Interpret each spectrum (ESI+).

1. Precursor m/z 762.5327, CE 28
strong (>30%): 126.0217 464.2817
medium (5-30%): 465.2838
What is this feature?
Best ion formula, uncertain: C44H76NO7S+.
Structure candidates for C44H75NO7S [M+H]+, most likely first: CCCCCC=CCC=CCCCCCCCC(=O)OC1CCC2(C)C(CCC3C2CC(O)C2(C)C(C(C)CCC(=O)NCCS(=O)(=O)O)CCC32)C1 (0.35) | something else (0.65)
Annotated peaks: m/z 126.0217 C2H8NO3S+ | m/z 464.2817 C26H42NO4S+

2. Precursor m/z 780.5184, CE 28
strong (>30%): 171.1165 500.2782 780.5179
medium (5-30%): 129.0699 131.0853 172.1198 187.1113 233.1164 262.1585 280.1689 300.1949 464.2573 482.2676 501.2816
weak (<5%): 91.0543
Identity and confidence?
Small ions: 171.1165 C13H15+, 131.0853 C10H11+, 129.0699 C10H9+. Formula: undetermined. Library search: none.

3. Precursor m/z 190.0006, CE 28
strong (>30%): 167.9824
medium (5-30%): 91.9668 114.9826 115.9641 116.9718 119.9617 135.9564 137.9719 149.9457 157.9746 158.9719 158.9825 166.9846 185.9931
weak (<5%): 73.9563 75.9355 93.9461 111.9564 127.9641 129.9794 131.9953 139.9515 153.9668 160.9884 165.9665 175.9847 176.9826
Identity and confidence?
Reads as inorganic or metal-containing ion.

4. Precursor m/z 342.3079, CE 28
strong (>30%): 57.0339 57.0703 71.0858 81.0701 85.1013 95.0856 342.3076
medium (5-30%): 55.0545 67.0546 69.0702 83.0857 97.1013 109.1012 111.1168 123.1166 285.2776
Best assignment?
Small ions: 123.1166 C9H15+, 111.1168 C8H15+, 109.1012 C8H13+, 97.1013 C7H13+, 95.0856 C7H11+, 85.1013 C6H13+, 83.0857 C6H11+, 81.0701 C6H9+, 71.0858 C5H11+, 69.0702 C5H9+, 67.0546 C5H7+, 57.0703 C4H9+, 57.0339 C3H5O+, 55.0545 C4H7+. Formula: undetermined. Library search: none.

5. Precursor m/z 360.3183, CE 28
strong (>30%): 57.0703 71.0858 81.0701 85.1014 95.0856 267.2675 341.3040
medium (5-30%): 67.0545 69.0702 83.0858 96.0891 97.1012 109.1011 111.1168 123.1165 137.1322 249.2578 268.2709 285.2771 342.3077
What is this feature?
Small ions: 137.1322 C10H17+, 123.1165 C9H15+, 111.1168 C8H15+, 109.1011 C8H13+, 97.1012 C7H13+, 95.0856 C7H11+, 85.1014 C6H13+, 83.0858 C6H11+, 81.0701 C6H9+, 71.0858 C5H11+, 69.0702 C5H9+, 67.0545 C5H7+, 57.0703 C4H9+. Formula: undetermined. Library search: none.

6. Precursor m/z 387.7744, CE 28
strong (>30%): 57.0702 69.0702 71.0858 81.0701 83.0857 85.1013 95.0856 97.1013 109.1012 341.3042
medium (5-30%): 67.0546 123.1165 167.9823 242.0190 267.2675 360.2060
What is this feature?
Small ions: 123.1165 C9H15+, 109.1012 C8H13+, 97.1013 C7H13+, 95.0856 C7H11+, 85.1013 C6H13+, 83.0857 C6H11+, 81.0701 C6H9+, 71.0858 C5H11+, 69.0702 C5H9+, 67.0546 C5H7+, 57.0702 C4H9+. Formula: undetermined. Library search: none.

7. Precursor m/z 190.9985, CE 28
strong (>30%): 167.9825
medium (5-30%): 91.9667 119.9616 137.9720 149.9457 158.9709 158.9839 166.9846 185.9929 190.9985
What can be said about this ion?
Reads as inorganic or metal-containing ion.

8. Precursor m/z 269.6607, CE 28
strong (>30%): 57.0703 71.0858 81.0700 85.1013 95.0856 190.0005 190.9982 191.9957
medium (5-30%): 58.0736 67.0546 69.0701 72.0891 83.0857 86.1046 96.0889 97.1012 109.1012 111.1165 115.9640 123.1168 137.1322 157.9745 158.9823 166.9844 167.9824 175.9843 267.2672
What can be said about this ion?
Small ions: 69.0701 C5H9+, 67.0546 C5H7+, 57.0703 C4H9+. Formula: undetermined. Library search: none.
